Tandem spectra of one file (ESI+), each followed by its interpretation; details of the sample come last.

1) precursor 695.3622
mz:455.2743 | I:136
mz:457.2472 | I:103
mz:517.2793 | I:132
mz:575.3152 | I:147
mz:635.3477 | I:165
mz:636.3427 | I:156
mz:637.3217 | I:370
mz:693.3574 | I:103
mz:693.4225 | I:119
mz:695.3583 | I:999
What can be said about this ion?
Best ion formula, uncertain: C36H55O13+. This scan alone may not settle the call. Retention 6.0 min.

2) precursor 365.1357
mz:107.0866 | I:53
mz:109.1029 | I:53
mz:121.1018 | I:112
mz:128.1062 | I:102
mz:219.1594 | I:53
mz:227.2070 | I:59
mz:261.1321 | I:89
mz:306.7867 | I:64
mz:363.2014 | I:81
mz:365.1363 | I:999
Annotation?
The ion is C20H22NaO5+. Another ion of the same compound would help confirm this. Retention 6.0 min.

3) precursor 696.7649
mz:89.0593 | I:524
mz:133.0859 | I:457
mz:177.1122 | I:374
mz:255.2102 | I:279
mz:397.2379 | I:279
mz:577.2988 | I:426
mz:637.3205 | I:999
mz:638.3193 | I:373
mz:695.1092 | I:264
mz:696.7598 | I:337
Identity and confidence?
Fragments with one fitting formula: 89.0593 C4H9O2+. Commonly read as 89.0593 (polyethylene glycol unit), though other structures fit. Retention 6.1 min.

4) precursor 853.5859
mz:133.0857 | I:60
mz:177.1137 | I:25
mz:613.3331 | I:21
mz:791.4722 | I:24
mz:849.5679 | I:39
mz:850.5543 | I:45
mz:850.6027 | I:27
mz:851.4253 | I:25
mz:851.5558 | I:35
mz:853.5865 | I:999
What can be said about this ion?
Best ion formula, uncertain: C42H86NaO15+. Another ion of the same compound would help confirm this. Retention 6.1 min.

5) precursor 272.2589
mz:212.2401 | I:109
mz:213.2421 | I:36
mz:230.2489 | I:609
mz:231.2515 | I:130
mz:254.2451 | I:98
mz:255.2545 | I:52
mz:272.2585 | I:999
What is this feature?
The ion is C16H34NO2+. This scan alone may not settle the call. Retention 6.0 min.

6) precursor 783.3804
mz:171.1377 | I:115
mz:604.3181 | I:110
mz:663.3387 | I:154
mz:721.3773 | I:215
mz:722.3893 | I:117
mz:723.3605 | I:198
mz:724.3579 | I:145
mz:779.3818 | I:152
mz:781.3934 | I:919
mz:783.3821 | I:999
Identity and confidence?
Mass differences fit C2H4O2 to 723.3605. Retention 6.0 min.

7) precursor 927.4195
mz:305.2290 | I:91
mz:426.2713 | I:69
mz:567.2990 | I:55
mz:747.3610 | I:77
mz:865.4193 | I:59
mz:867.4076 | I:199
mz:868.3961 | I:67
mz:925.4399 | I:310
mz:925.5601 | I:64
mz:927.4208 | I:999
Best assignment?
Not annotated. Retention 6.1 min.

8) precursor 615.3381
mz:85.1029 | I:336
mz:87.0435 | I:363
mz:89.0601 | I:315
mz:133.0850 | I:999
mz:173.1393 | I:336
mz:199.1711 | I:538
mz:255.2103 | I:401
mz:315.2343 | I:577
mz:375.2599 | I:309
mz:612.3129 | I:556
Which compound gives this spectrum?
Best ion formula, uncertain: C31H51O12+. This scan alone may not settle the call. Retention 6.0 min.

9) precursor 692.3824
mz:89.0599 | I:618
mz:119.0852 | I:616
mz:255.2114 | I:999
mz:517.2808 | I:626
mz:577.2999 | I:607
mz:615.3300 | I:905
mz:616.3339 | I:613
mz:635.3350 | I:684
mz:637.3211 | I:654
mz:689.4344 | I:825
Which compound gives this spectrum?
Best ion formula, uncertain: C33H58NO14+. This scan alone may not settle the call. Confidence 0.78. Retention 6.0 min.
Peak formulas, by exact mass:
m/z 89.0599 C4H9O2+
m/z 119.0852 C9H11+
m/z 255.2114 C19H27+
m/z 577.2999 C31H45O10+
m/z 616.3339 C30H50NO12+ (C3H8O2 lost)

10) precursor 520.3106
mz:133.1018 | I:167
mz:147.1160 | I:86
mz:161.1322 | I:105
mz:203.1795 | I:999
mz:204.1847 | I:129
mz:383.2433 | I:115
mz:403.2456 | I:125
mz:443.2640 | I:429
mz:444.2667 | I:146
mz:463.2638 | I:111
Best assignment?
Best ion formula, uncertain: C25H46NO10+. Confidence 0.70. Retention 6.0 min.
Peak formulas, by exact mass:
m/z 147.1160 C11H15+
m/z 161.1322 C12H17+
m/z 203.1795 C15H23+
m/z 383.2433 C21H35O6+
m/z 403.2456 C24H35O5+
m/z 443.2640 C23H39O8+ (C2H7NO2 lost)

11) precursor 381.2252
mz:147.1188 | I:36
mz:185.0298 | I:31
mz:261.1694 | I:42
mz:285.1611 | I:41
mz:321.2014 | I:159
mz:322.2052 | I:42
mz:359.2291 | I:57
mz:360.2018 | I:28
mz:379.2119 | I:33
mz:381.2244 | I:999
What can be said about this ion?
Best ion formula, uncertain: C19H34NaO6+. Retention 6.1 min.

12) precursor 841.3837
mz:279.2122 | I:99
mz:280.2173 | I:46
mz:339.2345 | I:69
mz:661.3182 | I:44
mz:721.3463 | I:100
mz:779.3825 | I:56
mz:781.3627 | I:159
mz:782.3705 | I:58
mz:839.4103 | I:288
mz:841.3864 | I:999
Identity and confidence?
Best ion formula, uncertain: C41H54N8NaO10+. This scan alone may not settle the call. Confidence 0.79. Retention 6.0 min.
Peak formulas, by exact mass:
m/z 279.2122 C10H27N6O3+
m/z 779.3825 C40H52N8NaO7+ (CH2O3 lost)
m/z 781.3627 C39H50N8NaO8+ (C2H4O2 lost)
m/z 841.3864 C41H54N8NaO10+ (precursor)

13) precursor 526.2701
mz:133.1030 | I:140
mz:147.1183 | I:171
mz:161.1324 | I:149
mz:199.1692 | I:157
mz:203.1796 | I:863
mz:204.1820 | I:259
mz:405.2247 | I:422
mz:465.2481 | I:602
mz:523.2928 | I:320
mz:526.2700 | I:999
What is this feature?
Fragments with one fitting formula: 161.1324 C12H17+. Retention 6.0 min.

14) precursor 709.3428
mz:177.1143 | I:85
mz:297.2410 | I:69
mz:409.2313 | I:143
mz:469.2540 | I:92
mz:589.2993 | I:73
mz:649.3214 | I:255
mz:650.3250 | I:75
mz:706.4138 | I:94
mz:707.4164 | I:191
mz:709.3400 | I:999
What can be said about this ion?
Best ion formula, uncertain: C34H54NaO14+. This scan alone may not settle the call. Retention 6.0 min.

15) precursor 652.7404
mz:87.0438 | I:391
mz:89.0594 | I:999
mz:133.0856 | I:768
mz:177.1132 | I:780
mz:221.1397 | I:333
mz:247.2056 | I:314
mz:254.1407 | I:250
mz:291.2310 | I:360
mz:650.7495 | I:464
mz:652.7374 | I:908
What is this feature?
Fragments with one fitting formula: 89.0594 C4H9O2+, 87.0438 C4H7O2+. Commonly read as 89.0594 (polyethylene glycol unit), though other structures fit. Retention 6.1 min.

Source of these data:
Organism: Homo sapiens
Acquired on: maXis
Study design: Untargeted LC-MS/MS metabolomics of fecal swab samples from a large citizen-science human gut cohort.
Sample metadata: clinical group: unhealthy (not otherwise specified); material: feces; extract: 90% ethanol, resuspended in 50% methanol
Study: AmericanGut3K dataset
